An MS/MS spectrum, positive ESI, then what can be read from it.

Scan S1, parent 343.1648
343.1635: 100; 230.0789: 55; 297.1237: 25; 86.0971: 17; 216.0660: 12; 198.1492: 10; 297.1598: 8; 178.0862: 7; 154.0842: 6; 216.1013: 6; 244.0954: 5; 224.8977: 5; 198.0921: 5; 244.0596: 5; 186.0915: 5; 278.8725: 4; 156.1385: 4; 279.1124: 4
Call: Reads as metal adduct ion. RT = 4.9 min

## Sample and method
Mass spectrometer: Q Exactive
Run details: extract: PPL SPE, acidified to pH 2; method: native ESI with post-column iron addition; run type: medium control; medium: iron-free medium
Study: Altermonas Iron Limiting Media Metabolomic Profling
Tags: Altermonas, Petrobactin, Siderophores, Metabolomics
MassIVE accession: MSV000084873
